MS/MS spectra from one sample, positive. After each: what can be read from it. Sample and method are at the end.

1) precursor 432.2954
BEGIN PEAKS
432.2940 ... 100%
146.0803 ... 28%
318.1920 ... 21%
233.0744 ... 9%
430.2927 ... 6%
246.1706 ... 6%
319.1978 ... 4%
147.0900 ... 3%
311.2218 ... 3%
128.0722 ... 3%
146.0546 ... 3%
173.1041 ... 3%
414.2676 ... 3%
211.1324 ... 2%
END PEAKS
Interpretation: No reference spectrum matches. No formula scored well. By mass alone: 146.0803 C6H12NO3+, 128.0722 C6H10NO2+. Retention 3.7 min.

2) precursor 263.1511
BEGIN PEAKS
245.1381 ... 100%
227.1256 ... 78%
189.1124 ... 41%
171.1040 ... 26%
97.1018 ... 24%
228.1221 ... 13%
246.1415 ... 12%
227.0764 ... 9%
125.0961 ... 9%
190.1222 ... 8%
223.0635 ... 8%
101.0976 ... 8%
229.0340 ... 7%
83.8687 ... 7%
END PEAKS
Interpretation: Tentatively the lipid MG 9:1;O2 (C12H22O6, [M+H]+). Estimated probability 0.54. Retention 2.9 min.
Fragment ions: 97.1018 C7H13+; 101.0976 C6H13O+; 125.0961 C8H13O+; 189.1124 C9H17O4+ (C3H6O2 lost); 227.1256 C12H19O4+ (2 H2O lost); 245.1381 C12H21O5+ (H2O lost)

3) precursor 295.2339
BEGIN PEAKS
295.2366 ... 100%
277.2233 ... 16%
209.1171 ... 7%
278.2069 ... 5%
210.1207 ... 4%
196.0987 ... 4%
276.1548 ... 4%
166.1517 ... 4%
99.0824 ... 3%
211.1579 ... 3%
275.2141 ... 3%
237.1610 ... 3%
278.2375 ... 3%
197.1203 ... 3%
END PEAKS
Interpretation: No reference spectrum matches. No formula scored well. Neutral losses: NH3 to 278.2069, H2O to 277.2233. Retention 3.8 min.

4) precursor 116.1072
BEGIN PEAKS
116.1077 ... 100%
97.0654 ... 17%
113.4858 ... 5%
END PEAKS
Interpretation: Ion formula probably C6H14NO+. May be an in-source fragment. Retention 2.5 min.

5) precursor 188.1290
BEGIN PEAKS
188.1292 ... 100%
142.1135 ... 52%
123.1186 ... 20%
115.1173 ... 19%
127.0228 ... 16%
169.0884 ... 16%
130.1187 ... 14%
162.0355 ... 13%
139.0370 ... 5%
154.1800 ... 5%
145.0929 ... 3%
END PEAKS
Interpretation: Ion formula probably C9H18NO3+. A better scan would help confirm this. Some main peaks are unassigned, so the spectrum may be mixed. Retention 2.0 min.

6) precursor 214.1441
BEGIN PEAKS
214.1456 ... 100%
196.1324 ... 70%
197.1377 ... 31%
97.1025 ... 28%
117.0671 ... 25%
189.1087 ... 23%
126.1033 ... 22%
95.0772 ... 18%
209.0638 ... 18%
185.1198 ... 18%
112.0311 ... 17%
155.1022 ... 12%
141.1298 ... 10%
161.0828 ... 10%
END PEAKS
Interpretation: Ion formula probably C11H20NO3+. Retention 4.1 min.

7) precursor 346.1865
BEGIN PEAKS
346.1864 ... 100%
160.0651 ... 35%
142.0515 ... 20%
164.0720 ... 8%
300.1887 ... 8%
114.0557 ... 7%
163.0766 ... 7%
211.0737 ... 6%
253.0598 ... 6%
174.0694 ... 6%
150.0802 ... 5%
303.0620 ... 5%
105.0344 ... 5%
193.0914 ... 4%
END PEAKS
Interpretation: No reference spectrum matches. No formula scored well. By mass alone: 114.0557 C5H8NO2+. Retention 2.5 min.

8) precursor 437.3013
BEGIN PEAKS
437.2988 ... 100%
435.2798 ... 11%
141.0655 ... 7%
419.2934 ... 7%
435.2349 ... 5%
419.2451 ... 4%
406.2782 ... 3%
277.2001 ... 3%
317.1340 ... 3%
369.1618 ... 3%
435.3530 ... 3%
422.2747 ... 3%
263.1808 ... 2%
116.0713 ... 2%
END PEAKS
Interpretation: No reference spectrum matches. No formula scored well. Neutral losses: H2O to 419.2934. By mass alone: 116.0713 C5H10NO2+. Retention 4.4 min.

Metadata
Species: Homo sapiens
MS platform: maXis
Study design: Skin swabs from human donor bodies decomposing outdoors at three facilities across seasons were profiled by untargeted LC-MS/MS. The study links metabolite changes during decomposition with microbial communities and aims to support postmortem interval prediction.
Run details: material: skin swab; clinical group: deceased; extract: 80% methanol; treatment: decomposition of donor body outdoors; method: reverse phase C18, positive ESI, maXis II
Title: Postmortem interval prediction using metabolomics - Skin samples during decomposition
